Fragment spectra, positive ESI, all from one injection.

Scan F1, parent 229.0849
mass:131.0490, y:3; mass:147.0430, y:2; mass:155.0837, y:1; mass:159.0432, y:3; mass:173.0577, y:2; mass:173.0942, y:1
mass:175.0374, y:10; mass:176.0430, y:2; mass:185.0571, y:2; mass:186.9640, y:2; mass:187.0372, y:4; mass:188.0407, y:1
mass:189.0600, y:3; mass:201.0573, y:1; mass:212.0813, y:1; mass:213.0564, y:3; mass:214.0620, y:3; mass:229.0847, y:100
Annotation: Likely formula C14H12O3 ([M+H]+, ion C14H13O3+). Likely class: Coumarins and derivatives. This scan alone may not settle the call. tR 2.1 min.
Candidates for C14H12O3 [M+H]+, with the chance of each: Seselin, CC1(C)C=Cc2c(ccc3ccc(=O)oc23)O1 0.08; angenomalin, C=C(C)C1Cc2c(ccc3ccc(=O)oc23)O1 0.07; something else 0.85
Peak assignments: 131.0490 C9H7O+; 147.0430 C9H7O2+; 159.0432 C10H7O2+; 175.0374 C10H7O3+; 187.0372 C11H7O3+; 229.0847 precursor

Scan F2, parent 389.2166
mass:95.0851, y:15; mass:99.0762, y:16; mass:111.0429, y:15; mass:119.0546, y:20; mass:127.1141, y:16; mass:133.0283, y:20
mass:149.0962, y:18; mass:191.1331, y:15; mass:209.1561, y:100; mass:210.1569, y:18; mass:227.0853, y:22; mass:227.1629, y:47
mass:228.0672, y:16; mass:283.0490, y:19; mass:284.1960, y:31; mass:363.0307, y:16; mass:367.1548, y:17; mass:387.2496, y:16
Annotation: Best ion formula, uncertain: C19H33O8+. Much of the strong signal is not assigned to this ion. tR 2.1 min.

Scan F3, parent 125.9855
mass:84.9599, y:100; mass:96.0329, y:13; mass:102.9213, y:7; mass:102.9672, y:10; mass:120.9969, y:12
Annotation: Likely calcium adduct ion: CaC3H4NO2+. This scan alone may not settle the call. tR 2.1 min.

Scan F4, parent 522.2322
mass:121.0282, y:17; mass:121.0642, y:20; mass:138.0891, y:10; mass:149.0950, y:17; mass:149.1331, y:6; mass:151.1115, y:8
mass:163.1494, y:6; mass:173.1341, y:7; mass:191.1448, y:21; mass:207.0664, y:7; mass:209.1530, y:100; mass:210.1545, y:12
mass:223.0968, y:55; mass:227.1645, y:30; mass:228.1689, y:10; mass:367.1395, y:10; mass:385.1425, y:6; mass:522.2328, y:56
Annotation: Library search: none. No formula scored well. Low-mass fragments fit 163.1494 C12H19+, 149.1331 C11H17+. tR 2.1 min.

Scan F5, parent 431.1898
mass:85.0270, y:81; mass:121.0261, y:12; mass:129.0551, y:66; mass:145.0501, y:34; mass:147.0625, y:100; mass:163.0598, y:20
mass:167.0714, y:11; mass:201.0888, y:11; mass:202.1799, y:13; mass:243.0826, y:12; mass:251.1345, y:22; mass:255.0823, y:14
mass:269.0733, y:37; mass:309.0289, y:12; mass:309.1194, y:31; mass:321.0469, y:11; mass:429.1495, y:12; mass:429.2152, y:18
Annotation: Composition C20H31O10+; not identified further. This ion alone may not settle the call. tR 2.2 min.

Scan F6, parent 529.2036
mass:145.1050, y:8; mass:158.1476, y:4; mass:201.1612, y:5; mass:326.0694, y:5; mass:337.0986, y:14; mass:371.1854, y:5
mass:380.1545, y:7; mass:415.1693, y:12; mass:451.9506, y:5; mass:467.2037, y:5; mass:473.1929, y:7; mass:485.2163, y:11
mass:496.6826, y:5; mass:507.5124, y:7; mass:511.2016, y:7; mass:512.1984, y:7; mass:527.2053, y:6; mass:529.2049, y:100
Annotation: Best ion formula, uncertain: C26H34NaO10+. This scan alone may not settle the call. tR 2.2 min.

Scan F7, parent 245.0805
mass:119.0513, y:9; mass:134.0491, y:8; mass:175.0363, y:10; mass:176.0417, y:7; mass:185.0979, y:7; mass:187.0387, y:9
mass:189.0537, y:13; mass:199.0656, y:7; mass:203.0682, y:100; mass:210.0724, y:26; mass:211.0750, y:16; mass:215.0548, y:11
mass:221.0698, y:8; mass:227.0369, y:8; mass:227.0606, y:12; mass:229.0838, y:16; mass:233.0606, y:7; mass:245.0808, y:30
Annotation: Likely formula C14H12O4 ([M+H]+, ion C14H13O4+). tR 2.2 min.
Candidates, with the chance of each: Khellactone, CC1(C)Oc2ccc3ccc(=O)oc3c2C(O)C1O as [M+H-H2O]+ 0.06; Suberenone, COc1cc2oc(=O)ccc2cc1C=CC(C)=O as [M+H]+ 0.04; (2-oxo-8-prop-2-enylchromen-7-yl) acetate, C=CCc1c(OC(C)=O)ccc2ccc(=O)oc12 as [M+H]+ 0.03; something else 0.87
Peak assignments: 187.0387 C11H7O3+; 189.0537 C11H9O3+; 203.0682 C12H11O3+; 245.0808 precursor

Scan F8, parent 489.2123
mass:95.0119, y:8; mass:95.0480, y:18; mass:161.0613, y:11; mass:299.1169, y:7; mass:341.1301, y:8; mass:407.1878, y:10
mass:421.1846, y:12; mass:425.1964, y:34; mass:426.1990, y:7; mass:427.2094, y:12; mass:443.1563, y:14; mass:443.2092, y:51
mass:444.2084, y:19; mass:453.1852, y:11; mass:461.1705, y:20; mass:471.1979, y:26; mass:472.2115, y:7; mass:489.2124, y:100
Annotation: Best ion formula, uncertain: C26H33O9+. tR 2.2 min.
Candidates for C26H32O9 [M+H]+, with the chance of each: Ichangin, CC(C)(O)C1CC(=O)C2(C)C(CCC3(C)C(c4ccoc4)OC(=O)C4OC432)C12COC(=O)CC2O 0.15; Limonoate A-ring-lactone, CC1(C)OC2CC(=O)OCC23C1CC(=O)C1(C)C3CCC(C)(C(O)c2ccoc2)C12OC2C(=O)O 0.06; something else 0.79
Peak assignments: 95.0119 C5H3O2+; 95.0480 C6H7O+; 407.1878 C25H27O5+; 421.1846 C22H29O8+; 425.1964 C25H29O6+; 427.2094 C25H31O6+; 443.2092 C25H31O7+; 471.1979 C26H31O8+; 489.2124 precursor

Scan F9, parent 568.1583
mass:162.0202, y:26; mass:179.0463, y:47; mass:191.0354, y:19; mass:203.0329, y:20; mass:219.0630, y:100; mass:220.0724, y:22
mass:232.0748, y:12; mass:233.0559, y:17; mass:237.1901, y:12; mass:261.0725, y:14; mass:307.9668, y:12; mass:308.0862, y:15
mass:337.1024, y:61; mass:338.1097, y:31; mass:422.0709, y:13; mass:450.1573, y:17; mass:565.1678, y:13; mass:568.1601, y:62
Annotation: Likely formula C24H29N3O11S ([M+H]+, ion C24H30N3O11S+). Likely class: Carboxylic acids and derivatives. This scan alone may not settle the call. tR 2.1 min.
Candidates for C24H29N3O11S [M+H]+, with the chance of each: COc1cc2oc(=O)ccc2cc1C(SCC(NC(=O)CCC(N)C(=O)O)C(=O)NCC(=O)O)C(O)C(C)=O 0.08; CC1(C)Oc2cc(O)c3ccc(=O)oc3c2C(SCC(NC(=O)CCC(N)C(=O)O)C(=O)NCC(=O)O)C1O (in silico) 0.06; something else 0.86
Peak assignments: 179.0463 C8H7N2O3+; 220.0724 C10H10N3O3+; 233.0559 C11H9N2O4+; 338.1097 C12H20NO10+; 568.1601 precursor

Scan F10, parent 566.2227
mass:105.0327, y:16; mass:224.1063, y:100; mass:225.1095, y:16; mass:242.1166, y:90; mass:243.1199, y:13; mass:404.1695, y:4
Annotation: Likely formula C27H35NO12 ([M+H]+, ion C27H36NO12+). tR 2.3 min.
Peak assignments: 105.0327 C7H5O+; 224.1063 C15H14NO+; 242.1166 C15H16NO2+; 404.1695 C21H26NO7+

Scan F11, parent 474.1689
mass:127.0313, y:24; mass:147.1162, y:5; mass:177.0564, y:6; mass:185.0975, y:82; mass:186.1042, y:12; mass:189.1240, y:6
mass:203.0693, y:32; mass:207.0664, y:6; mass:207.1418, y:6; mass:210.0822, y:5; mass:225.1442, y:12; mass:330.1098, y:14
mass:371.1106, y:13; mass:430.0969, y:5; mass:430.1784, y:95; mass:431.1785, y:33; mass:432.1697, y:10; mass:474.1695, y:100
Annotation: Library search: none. No formula scored well. Precursor loses CO2 to 430.1784. tR 2.2 min.

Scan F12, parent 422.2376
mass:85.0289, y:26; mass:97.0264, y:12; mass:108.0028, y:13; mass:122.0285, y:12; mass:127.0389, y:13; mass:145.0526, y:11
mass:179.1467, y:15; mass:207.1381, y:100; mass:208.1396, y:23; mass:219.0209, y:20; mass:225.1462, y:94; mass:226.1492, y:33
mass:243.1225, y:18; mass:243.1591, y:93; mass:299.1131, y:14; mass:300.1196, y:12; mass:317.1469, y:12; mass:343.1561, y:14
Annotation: Composition C19H36NO9+; not identified further. This scan alone may not settle the call. tR 2.3 min.

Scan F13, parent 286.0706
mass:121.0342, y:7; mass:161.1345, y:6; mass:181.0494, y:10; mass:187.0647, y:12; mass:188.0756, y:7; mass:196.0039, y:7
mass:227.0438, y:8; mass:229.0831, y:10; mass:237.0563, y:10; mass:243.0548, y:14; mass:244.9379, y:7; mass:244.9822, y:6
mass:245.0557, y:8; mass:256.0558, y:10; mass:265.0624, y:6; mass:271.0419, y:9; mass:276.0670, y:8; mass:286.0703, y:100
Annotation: Composition C15H12NO5+; not identified further. This scan alone may not settle the call. tR 2.3 min.

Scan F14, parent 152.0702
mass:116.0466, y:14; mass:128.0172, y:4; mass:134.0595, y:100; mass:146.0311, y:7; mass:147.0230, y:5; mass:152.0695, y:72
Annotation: [M+H]+ of C8H9NO2, probably N-Methylanthranilic Acid, CNc1ccccc1C(=O)O. This scan alone may not settle the call. tR 2.2 min.
Candidates for C8H9NO2 [M+H]+, with the chance of each: N-Methylanthranilic Acid, CNc1ccccc1C(=O)O 0.75; 1,3-dihydroindole-2,2-diol, OC1(O)Cc2ccccc2N1 0.04; something else 0.21
Peak assignments: 134.0595 C8H8NO+; 152.0695 precursor

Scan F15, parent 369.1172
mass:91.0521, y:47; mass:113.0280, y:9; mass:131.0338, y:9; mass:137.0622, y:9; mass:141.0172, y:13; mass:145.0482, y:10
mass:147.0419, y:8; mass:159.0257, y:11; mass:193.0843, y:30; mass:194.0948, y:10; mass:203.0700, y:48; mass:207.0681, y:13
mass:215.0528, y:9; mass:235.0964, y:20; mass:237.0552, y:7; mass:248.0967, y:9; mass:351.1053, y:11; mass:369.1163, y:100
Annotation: Best ion formula, uncertain: C17H21O9+. tR 2.0 min.
Peak assignments: 131.0338 C5H7O4+; 141.0172 C6H5O4+; 145.0482 C6H9O4+; 193.0843 C11H13O3+; 203.0700 C12H11O3+; 215.0528 C9H11O6+; 235.0964 C13H15O4+; 237.0552 C15H9O3+; 351.1053 C17H19O8+; 369.1163 precursor

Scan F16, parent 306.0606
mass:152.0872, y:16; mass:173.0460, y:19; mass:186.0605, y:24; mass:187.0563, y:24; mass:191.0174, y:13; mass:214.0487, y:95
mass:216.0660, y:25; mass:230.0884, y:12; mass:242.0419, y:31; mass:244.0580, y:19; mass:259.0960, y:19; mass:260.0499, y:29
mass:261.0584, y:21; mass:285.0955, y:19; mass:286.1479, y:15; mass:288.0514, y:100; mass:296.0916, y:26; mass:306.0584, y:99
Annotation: Best ion formula, uncertain: C14H12NO7+. tR 2.0 min.
Peak assignments: 191.0174 C6H7O7+; 214.0487 C12H8NO3+; 216.0660 C12H10NO3+; 288.0514 C14H10NO6+; 306.0584 precursor

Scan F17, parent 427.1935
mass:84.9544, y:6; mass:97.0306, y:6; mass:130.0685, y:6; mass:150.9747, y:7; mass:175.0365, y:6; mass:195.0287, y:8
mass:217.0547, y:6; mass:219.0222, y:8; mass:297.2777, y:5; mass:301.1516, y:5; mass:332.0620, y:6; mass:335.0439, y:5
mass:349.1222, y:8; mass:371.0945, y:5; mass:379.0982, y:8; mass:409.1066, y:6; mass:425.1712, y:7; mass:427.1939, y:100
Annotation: Composition C19H32NaO9+; not identified further. This ion alone may not settle the call. tR 2.3 min.

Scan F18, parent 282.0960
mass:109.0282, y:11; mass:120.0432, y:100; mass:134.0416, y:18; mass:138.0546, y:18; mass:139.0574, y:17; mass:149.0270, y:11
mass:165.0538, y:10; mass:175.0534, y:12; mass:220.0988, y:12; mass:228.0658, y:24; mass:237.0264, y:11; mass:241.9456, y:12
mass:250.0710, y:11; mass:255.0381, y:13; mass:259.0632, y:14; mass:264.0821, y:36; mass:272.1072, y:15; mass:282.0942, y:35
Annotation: Composition C13H16NO6+; not identified further. This scan alone may not settle the call. tR 2.0 min.
Candidates for C13H17NO7 [M+H-H2O]+, with the chance of each: Nc1ccc(C(=O)OCC2OC(O)C(O)C(O)C2O)cc1 (in silico) 0.12; anthraniloyl-O-glucose, Nc1ccccc1C(=O)OC1OC(CO)C(O)C(O)C1O 0.05; Nc1ccccc1C(=O)OCC1OC(O)C(O)C(O)C1O (in silico) 0.04; Nc1ccc(C(=O)OCC(O)C(O)C(O)C(O)C=O)cc1 (in silico) 0.03; something else 0.76
Peak assignments: 109.0282 C6H5O2+; 120.0432 C7H6NO+; 138.0546 C7H8NO2+; 165.0538 C9H9O3+; 228.0658 C13H10NO3+; 250.0710 C12H12NO5+; 282.0942 precursor

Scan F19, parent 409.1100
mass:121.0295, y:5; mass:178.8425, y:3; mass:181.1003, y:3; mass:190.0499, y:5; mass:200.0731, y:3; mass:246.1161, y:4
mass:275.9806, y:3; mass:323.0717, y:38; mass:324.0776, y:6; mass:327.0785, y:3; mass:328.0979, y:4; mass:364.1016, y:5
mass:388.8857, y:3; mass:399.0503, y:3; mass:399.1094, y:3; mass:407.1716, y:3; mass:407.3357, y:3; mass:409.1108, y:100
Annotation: Best ion formula, uncertain: C17H22NaO10+. This scan alone may not settle the call. tR 2.2 min.
Peak assignments: 121.0295 C7H5O2+; 323.0717 C13H16NaO8+; 409.1108 precursor

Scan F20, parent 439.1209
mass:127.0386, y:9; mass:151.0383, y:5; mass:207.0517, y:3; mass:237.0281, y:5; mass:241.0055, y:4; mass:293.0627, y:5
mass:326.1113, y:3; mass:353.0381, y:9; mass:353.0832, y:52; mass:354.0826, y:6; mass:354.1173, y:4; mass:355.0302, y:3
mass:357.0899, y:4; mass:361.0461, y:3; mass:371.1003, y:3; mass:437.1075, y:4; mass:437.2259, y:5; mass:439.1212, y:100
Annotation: Likely formula C18H24O11 ([M+Na]+, ion C18H24NaO11+). Likely class: Tannins. This scan alone may not settle the call. tR 2.3 min.
Candidates for C18H24O11 [M+Na]+, with the chance of each: COc1cc(C(=O)OCC2OC(OC(C)(C)C(=O)O)C(O)C(O)C2O)ccc1O (in silico) 0.17; something else 0.83
Peak assignments: 127.0386 C6H7O3+; 151.0383 C8H7O3+; 293.0627 C12H14NaO7+; 371.1003 C16H19O10+; 439.1212 precursor

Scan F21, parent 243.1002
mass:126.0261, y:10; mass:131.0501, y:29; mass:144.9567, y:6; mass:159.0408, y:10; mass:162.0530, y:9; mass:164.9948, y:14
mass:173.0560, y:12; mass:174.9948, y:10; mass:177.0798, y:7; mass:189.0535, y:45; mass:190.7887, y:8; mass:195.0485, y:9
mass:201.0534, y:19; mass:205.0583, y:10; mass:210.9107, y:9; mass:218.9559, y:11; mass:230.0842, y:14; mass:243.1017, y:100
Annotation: Composition C15H15O3+; not identified further. This scan alone may not settle the call. tR 2.1 min.

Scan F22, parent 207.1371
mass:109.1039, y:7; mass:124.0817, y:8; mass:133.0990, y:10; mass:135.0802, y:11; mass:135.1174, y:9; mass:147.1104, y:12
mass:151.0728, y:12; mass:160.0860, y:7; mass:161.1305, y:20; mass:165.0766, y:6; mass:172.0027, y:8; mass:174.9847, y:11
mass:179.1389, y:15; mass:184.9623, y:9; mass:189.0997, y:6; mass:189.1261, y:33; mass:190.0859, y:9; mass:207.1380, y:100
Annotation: Composition C13H19O2+; not identified further. This scan alone may not settle the call. tR 2.2 min.

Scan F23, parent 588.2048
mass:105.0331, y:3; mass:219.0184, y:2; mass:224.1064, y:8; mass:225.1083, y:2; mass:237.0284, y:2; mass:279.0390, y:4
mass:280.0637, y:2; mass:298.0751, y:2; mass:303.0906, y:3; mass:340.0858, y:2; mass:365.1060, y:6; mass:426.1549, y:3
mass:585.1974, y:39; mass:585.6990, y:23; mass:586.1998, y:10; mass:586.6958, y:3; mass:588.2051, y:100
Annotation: Composition C27H35NNaO12+; not identified further. This ion alone may not settle the call. tR 2.4 min.

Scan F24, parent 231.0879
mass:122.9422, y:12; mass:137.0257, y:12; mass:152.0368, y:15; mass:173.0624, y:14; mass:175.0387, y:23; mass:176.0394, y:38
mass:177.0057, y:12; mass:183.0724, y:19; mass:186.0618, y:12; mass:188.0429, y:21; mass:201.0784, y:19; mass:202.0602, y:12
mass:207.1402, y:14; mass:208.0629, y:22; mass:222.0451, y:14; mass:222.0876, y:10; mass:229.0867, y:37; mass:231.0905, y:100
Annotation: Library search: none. No formula scored well. Precursor loses CH2O to 201.0784. tR 2.2 min.

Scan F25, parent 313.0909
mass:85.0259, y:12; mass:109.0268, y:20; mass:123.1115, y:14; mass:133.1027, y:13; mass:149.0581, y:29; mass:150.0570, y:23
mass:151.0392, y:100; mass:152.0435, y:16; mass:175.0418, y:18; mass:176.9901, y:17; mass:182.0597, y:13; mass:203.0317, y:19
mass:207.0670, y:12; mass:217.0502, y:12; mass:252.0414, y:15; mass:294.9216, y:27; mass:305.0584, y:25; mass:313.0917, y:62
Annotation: Best ion formula, uncertain: C14H17O8+. This scan alone may not settle the call. Much of the strong signal is not assigned to this ion. tR 2.3 min.

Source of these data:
Organism or sample type: Citrus sinensis
Instrument: maXis 4G
Preparation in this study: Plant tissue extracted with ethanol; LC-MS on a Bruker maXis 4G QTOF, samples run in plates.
Health: Sick
Hlb disease rating: 5
Genotype: rootstock: Swingle
Material: Roots
Strain: Valencia
Data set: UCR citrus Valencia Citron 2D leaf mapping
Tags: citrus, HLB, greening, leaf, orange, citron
